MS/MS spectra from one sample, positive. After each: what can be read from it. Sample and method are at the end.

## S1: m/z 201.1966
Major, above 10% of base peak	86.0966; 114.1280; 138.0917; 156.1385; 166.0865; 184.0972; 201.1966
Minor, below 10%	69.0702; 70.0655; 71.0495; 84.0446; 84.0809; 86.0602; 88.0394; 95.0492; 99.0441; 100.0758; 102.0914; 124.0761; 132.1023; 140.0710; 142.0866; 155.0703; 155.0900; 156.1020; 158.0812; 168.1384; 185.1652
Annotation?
Tentative composition C11H25N2O+. Confidence 0.61. RT 35 s.
Possible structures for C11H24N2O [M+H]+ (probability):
  N-[5-(ethylamino)pentyl]-2-methylpropanamide, CCNCCCCCNC(=O)C(C)C, p=12%
  other, p=88%
Peak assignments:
  69.0702 = C5H9+
  70.0655 = C4H8N+
  71.0495 = C4H7O+
  84.0446 = C4H6NO+
  84.0809 = C5H10N+
  86.0602 = C4H8NO+
  86.0966 = C5H12N+
  95.0492 = C6H7O+
  100.0758 = C5H10NO+
  102.0914 = C5H12NO+ loss of C6H13N
  114.1280 = C7H16N+ loss of C4H9NO
  156.1385 = C9H18NO+ loss of C2H7N
  185.1652 = C10H21N2O+ loss of CH4
  201.1966 = precursor

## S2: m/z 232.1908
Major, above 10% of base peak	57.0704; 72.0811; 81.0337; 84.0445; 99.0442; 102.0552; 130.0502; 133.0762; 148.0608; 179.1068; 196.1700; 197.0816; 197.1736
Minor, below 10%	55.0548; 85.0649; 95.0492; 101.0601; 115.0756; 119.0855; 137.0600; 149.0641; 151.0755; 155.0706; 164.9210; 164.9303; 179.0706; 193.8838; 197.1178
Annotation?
Tentative composition C12H26NO3+. Confidence 0.61. RT 108 s.
Peak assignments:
  55.0548 = C4H7+
  57.0704 = C4H9+
  72.0811 = C4H10N+
  81.0337 = C5H5O+
  84.0445 = C4H6NO+
  85.0649 = C5H9O+
  95.0492 = C6H7O+
  99.0442 = C5H7O2+
  101.0601 = C5H9O2+
  102.0552 = C4H8NO2+
  115.0756 = C6H11O2+
  119.0855 = C9H11+
  196.1700 = C12H22NO+ loss of 2 H2O

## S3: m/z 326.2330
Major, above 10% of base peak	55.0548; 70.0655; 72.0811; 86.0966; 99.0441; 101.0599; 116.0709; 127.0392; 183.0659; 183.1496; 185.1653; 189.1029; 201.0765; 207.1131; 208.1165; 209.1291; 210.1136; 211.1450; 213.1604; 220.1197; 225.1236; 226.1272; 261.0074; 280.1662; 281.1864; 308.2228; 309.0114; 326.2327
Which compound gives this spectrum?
Likely formula C18H31NO4 ([M+H]+, ion C18H32NO4+). Likely class: Carboxylic acids and derivatives. Confidence 0.83. RT 121 s.
Possible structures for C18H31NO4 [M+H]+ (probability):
  Tumonoic acid E, CCCCC(C)C=C(C)C(O)C(C)C(=O)N1CCCC1C(=O)O, p=38%
  other, p=62%
Peak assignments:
  55.0548 = C4H7+
  70.0655 = C4H8N+
  72.0811 = C4H10N+
  86.0966 = C5H12N+
  99.0441 = C5H7O2+
  101.0599 = C5H9O2+
  116.0709 = C5H10NO2+
  127.0392 = C6H7O3+
  183.0659 = C9H11O4+
  210.1136 = C11H16NO3+
  308.2228 = C18H30NO3+ loss of H2O
  326.2327 = precursor

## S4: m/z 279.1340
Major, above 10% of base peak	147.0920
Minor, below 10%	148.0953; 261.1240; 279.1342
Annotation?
[M+H]+ of C14H18N2O4, probably alpha-ribazole, Cc1cc2ncn(C3OC(CO)C(O)C3O)c2cc1C. Confidence 0.79. RT 129 s.
Possible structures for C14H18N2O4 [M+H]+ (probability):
  alpha-ribazole, Cc1cc2ncn(C3OC(CO)C(O)C3O)c2cc1C, p=79%
  other, p=21%
Peak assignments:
  147.0920 = C9H11N2+ (piece *n1cnc2cc(C)c(C)cc21)
  261.1240 = C14H17N2O3+ loss of H2O
  279.1342 = precursor

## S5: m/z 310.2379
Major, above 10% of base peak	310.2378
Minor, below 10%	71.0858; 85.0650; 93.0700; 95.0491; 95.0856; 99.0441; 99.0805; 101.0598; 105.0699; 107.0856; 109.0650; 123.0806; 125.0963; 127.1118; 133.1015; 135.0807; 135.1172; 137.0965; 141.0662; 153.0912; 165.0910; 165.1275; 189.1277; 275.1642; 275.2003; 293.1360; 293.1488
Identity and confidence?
Tentative composition C18H32NO3+. Confidence 0.78. RT 162 s.
Peak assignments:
  71.0858 = C5H11+
  85.0650 = C5H9O+
  93.0700 = C7H9+
  95.0491 = C6H7O+
  95.0856 = C7H11+
  99.0441 = C5H7O2+
  99.0805 = C6H11O+
  101.0598 = C5H9O2+
  105.0699 = C8H9+
  107.0856 = C8H11+
  109.0650 = C7H9O+
  123.0806 = C8H11O+
  125.0963 = C8H13O+
  127.1118 = C8H15O+
  133.1015 = C10H13+
  135.0807 = C9H11O+
  135.1172 = C10H15+
  137.0965 = C9H13O+
  153.0912 = C9H13O2+
  165.0910 = C10H13O2+
  165.1275 = C11H17O+
  275.2003 = C18H27O2+ loss of H2O + NH3
  310.2378 = precursor

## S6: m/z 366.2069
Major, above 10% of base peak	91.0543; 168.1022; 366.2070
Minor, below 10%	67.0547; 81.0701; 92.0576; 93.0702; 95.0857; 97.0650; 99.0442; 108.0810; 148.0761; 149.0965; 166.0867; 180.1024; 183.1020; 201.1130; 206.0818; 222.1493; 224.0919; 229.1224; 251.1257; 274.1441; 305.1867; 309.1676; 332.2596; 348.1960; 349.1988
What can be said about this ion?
Tentative composition C23H28NO3+. Confidence 0.69. RT 190 s.
Possible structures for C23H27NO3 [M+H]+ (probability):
  5-O-desmethyldonepezil, COc1cc2c(cc1O)CC(CC1CCN(Cc3ccccc3)CC1)C2=O, p=6%
  6-O-Desmethyldonepezil, COc1cc2c(cc1O)C(=O)C(CC1CCN(Cc3ccccc3)CC1)C2, p=4%
  other, p=90%
Peak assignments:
  67.0547 = C5H7+
  81.0701 = C6H9+
  91.0543 = C7H7+
  93.0702 = C7H9+
  95.0857 = C7H11+
  97.0650 = C6H9O+
  99.0442 = C5H7O2+
  108.0810 = C7H10N+
  148.0761 = C9H10NO+
  149.0965 = C10H13O+
  166.0867 = C9H12NO2+
  168.1022 = C9H14NO2+
  180.1024 = C10H14NO2+
  183.1020 = C10H15O3+
  206.0818 = C11H12NO3+
  222.1493 = C13H20NO2+
  229.1224 = C15H17O2+
  274.1441 = C16H20NO3+ loss of C7H8
  348.1960 = C23H26NO2+ loss of H2O
  366.2070 = precursor

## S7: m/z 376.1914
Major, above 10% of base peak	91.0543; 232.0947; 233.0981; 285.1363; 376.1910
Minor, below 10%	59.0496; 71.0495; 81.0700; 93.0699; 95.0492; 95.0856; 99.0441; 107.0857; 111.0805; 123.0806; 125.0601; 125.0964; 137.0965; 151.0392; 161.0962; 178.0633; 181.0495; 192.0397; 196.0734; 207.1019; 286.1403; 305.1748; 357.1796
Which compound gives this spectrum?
Small ions: 137.0965 C9H13O+, 125.0964 C8H13O+, 125.0601 C7H9O2+, 123.0806 C8H11O+, 111.0805 C7H11O+, 107.0857 C8H11+, 99.0441 C5H7O2+, 95.0856 C7H11+, 95.0492 C6H7O+, 93.0699 C7H9+, 91.0543 C7H7+, 81.0700 C6H9+, 71.0495 C4H7O+, 59.0496 C3H7O+. RT 203 s.

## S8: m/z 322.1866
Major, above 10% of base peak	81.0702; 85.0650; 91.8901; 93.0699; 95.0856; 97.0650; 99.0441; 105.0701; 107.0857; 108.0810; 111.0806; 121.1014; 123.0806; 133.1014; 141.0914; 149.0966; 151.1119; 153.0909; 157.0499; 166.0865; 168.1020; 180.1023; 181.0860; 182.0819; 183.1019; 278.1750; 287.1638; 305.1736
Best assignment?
Tentative composition C14H28NO7+. This spectrum alone may not be enough to confirm it. Confidence 0.62. RT 219 s.
Peak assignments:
  81.0702 = C6H9+
  85.0650 = C5H9O+
  93.0699 = C7H9+
  95.0856 = C7H11+
  97.0650 = C6H9O+
  99.0441 = C5H7O2+
  105.0701 = C8H9+
  107.0857 = C8H11+
  111.0806 = C7H11O+
  121.1014 = C9H13+
  123.0806 = C8H11O+
  133.1014 = C10H13+
  141.0914 = C8H13O2+
  149.0966 = C10H13O+
  151.1119 = C10H15O+
  153.0909 = C9H13O2+
  157.0499 = C7H9O4+
  166.0865 = C9H12NO2+
  168.1020 = C9H14NO2+

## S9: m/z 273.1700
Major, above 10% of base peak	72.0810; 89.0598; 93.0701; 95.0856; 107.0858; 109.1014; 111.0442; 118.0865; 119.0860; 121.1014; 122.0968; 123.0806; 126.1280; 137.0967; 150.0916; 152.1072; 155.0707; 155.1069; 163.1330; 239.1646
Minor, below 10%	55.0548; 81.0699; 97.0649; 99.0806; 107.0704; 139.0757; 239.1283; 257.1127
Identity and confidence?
Tentative composition C14H25O5+. This ion alone may not settle the call. Confidence 0.89. RT 236 s.
Peak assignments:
  55.0548 = C4H7+
  81.0699 = C6H9+
  89.0598 = C4H9O2+
  93.0701 = C7H9+
  95.0856 = C7H11+
  97.0649 = C6H9O+
  99.0806 = C6H11O+
  107.0704 = C4H11O3+
  107.0858 = C8H11+
  109.1014 = C8H13+
  111.0442 = C6H7O2+
  119.0860 = C9H11+
  121.1014 = C9H13+
  123.0806 = C8H11O+
  137.0967 = C9H13O+
  139.0757 = C8H11O2+
  155.0707 = C8H11O3+
  155.1069 = C9H15O2+
  163.1330 = C8H19O3+
  239.1283 = C13H19O4+ loss of CH6O

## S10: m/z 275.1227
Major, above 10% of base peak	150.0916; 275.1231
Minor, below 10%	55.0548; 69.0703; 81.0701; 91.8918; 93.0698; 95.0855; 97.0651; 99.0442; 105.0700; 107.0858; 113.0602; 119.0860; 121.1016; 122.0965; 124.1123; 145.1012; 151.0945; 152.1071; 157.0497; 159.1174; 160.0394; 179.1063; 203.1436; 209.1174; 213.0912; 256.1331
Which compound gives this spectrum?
Small ions: 159.1174 C12H15+, 157.0497 C7H9O4+, 150.0916 C9H12NO+, 145.1012 C11H13+, 124.1123 C8H14N+, 122.0965 C8H12N+, 121.1016 C9H13+, 119.0860 C9H11+, 113.0602 C6H9O2+, 107.0858 C8H11+, 105.0700 C8H9+, 99.0442 C5H7O2+, 97.0651 C6H9O+, 95.0855 C7H11+, 93.0698 C7H9+, 81.0701 C6H9+, 69.0703 C5H9+, 55.0548 C4H7+. RT 237 s.

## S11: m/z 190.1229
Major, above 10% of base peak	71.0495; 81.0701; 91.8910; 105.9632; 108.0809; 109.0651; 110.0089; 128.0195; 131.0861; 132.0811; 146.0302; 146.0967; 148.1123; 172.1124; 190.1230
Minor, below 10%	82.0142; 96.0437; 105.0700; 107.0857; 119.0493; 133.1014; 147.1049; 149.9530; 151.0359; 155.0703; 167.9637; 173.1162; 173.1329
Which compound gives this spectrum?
Likely formula C12H15NO ([M+H]+, ion C12H16NO+). Confidence 0.84. RT 254 s.
Peak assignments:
  71.0495 = C4H7O+
  81.0701 = C6H9+
  96.0437 = C5H6NO+ loss of C7H10
  105.0700 = C8H9+ loss of C4H7NO
  107.0857 = C8H11+ loss of C4H5NO
  108.0809 = C7H10N+ loss of C5H6O
  109.0651 = C7H9O+ loss of C5H7N
  119.0493 = C8H7O+ loss of C4H9N
  131.0861 = C10H11+ loss of C2H5NO
  132.0811 = C9H10N+ loss of C3H6O
  133.1014 = C10H13+ loss of C2H3NO
  146.0967 = C10H12N+ loss of C2H4O
  148.1123 = C10H14N+ loss of C2H2O
  172.1124 = C12H14N+ loss of H2O
  190.1230 = precursor

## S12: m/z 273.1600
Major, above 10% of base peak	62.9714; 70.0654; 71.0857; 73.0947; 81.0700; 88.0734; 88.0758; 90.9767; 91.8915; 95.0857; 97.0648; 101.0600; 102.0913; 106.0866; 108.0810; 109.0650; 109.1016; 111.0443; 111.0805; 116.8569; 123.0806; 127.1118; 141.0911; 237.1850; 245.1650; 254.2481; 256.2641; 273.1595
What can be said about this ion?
Neutral losses: CO to 245.1650. Small ions: 141.0911 C8H13O2+, 127.1118 C8H15O+, 123.0806 C8H11O+, 111.0805 C7H11O+, 111.0443 C6H7O2+, 109.1016 C8H13+, 109.0650 C7H9O+, 108.0810 C7H10N+, 106.0866 C4H12NO2+, 102.0913 C5H12NO+, 101.0600 C5H9O2+, 97.0648 C6H9O+, 95.0857 C7H11+, 88.0758 C4H10NO+, 81.0700 C6H9+, 71.0857 C5H11+, 70.0654 C4H8N+. RT 280 s.

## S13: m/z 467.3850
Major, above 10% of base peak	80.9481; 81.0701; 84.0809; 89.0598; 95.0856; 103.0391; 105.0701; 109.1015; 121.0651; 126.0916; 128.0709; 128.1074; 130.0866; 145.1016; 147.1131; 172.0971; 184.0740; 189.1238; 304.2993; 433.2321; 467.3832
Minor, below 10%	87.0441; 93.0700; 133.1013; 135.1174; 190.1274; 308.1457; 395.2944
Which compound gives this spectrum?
Formula candidates: C27H51N2O4+, score 0.66. The first would be C27H50N2O4 as [M+H]+. Under C27H51N2O4+: main product ions: 304.2993 C21H38N+, 189.1238 C8H17N2O3+, 172.0971 C8H14NO3+, 147.1131 C6H15N2O2+, 145.1016 C11H13+, 135.1174 C10H15+, 133.1013 C10H13+, 130.0866 C6H12NO2+, 128.1074 C7H14NO+, 128.0709 C6H10NO2+, 126.0916 C7H12NO+, 121.0651 C8H9O+, 109.1015 C8H13+, 105.0701 C8H9+, 103.0391 C4H7O3+, 95.0856 C7H11+, 93.0700 C7H9+, 87.0441 C4H7O2+, 84.0809 C5H10N+, 81.0701 C6H9+. RT 286 s.

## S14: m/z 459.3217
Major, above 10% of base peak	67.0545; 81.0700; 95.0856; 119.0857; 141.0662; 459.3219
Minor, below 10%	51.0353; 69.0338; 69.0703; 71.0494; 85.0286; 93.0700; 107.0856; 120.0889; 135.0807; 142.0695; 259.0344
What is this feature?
Tentative composition C27H43N2O4+. This scan alone may not settle the call. Confidence 0.75. RT 310 s.
Peak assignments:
  67.0545 = C5H7+
  69.0338 = C4H5O+
  69.0703 = C5H9+
  71.0494 = C4H7O+
  81.0700 = C6H9+
  85.0286 = C4H5O2+
  93.0700 = C7H9+
  95.0856 = C7H11+
  107.0856 = C8H11+
  119.0857 = C9H11+
  135.0807 = C9H11O+
  141.0662 = C6H9N2O2+
  459.3219 = precursor

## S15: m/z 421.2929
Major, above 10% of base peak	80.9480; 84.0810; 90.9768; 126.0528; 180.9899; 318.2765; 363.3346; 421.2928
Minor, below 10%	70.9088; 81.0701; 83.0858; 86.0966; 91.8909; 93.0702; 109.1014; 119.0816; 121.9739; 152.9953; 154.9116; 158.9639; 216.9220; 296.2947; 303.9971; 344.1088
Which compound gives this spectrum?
Small ions: 119.0816 C4H11N2O2+, 109.1014 C8H13+, 93.0702 C7H9+, 86.0966 C5H12N+, 84.0810 C5H10N+, 83.0858 C6H11+, 81.0701 C6H9+. RT 314 s.

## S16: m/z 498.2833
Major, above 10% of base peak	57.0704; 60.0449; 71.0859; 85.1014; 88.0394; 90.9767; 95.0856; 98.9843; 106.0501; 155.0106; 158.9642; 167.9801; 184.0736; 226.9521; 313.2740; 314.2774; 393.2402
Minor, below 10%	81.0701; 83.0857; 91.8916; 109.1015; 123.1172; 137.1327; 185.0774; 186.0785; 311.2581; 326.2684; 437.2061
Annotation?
A weak lead: LPS 16:0, C22H44NO9P, [M+H]+. Confidence 0.58. RT 316 s.
Peak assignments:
  57.0704 = C4H9+
  60.0449 = C2H6NO+
  71.0859 = C5H11+
  81.0701 = C6H9+
  83.0857 = C6H11+
  85.1014 = C6H13+
  88.0394 = C3H6NO2+
  95.0856 = C7H11+
  98.9843 = H4O4P+
  106.0501 = C3H8NO3+
  109.1015 = C8H13+
  123.1172 = C9H15+
  137.1327 = C10H17+
  155.0106 = C3H8O5P+
  184.0736 = C5H15NO4P+
  311.2581 = C19H35O3+
  313.2740 = C19H37O3+
  326.2684 = C19H36NO3+
  393.2402 = C19H38O6P+

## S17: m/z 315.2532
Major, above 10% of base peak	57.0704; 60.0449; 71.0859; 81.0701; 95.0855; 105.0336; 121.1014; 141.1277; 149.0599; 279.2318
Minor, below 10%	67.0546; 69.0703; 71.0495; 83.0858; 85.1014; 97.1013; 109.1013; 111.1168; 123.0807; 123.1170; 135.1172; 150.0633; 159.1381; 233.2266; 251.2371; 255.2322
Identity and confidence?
Likely formula C18H34O4 ([M+H]+, ion C18H35O4+). Confidence 0.84. RT 321 s.
Peak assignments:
  57.0704 = C4H9+
  67.0546 = C5H7+
  69.0703 = C5H9+
  71.0495 = C4H7O+
  71.0859 = C5H11+
  81.0701 = C6H9+
  83.0858 = C6H11+
  85.1014 = C6H13+
  95.0855 = C7H11+
  97.1013 = C7H13+
  105.0336 = C7H5O+
  109.1013 = C8H13+
  111.1168 = C8H15+
  121.1014 = C9H13+
  123.0807 = C8H11O+
  123.1170 = C9H15+
  135.1172 = C10H15+
  141.1277 = C9H17O+
  159.1381 = C9H19O2+
  233.2266 = C17H29+ loss of CH6O4
  251.2371 = C17H31O+ loss of CH2O2 + H2O
  255.2322 = C16H31O2+ loss of C2H4O2
  279.2318 = C18H31O2+ loss of 2 H2O

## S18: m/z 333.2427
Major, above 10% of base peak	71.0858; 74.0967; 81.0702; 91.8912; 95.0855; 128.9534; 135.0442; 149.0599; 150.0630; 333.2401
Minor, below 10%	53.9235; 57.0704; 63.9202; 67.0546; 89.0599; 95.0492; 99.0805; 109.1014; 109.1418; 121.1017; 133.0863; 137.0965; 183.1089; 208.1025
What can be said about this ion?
Tentative composition C21H33O3+. Confidence 0.87. RT 324 s.
Possible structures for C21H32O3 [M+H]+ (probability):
  2-Tetradecanone, 14-(1,3-benzodioxol-5-yl)-, CC(=O)CCCCCCCCCCCCc1ccc2c(c1)OCO2, p=11%
  CCC(C)(O)CCCC(=CCCc1ccc2c(c1)OCO2)C(C)C, p=7%
  other, p=82%
Peak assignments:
  57.0704 = C4H9+
  67.0546 = C5H7+
  71.0858 = C5H11+
  81.0702 = C6H9+
  95.0492 = C6H7O+
  95.0855 = C7H11+
  99.0805 = C6H11O+
  109.1014 = C8H13+
  121.1017 = C9H13+
  135.0442 = C8H7O2+
  137.0965 = C9H13O+
  149.0599 = C9H9O2+
  333.2401 = precursor

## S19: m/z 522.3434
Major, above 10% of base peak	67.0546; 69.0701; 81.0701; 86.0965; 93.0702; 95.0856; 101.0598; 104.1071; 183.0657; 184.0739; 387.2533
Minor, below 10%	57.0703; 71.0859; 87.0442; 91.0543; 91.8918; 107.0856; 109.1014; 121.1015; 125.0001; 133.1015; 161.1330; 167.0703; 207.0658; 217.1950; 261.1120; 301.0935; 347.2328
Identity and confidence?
Formula candidates: C29H48NO7+, score 0.89. Under C29H48NO7+: peaks explained: 387.2533 C24H35O4+, 261.1120 C15H17O4+, 217.1950 C16H25+, 207.0658 C11H11O4+, 183.0657 C9H11O4+, 167.0703 C9H11O3+, 161.1330 C12H17+, 133.1015 C10H13+, 121.1015 C9H13+, 109.1014 C8H13+, 107.0856 C8H11+, 104.1071 C5H14NO+, 101.0598 C5H9O2+, 95.0856 C7H11+, 93.0702 C7H9+, 91.0543 C7H7+, 87.0442 C4H7O2+, 86.0965 C5H12N+, 81.0701 C6H9+, 71.0859 C5H11+, 69.0701 C5H9+, 67.0546 C5H7+, 57.0703 C4H9+. RT 345 s.

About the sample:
Organism: Homo sapiens
Instrument: Q Exactive
Study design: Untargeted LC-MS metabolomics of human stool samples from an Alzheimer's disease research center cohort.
Material: stool
Dataset: U19 Stanford ADRC Samples
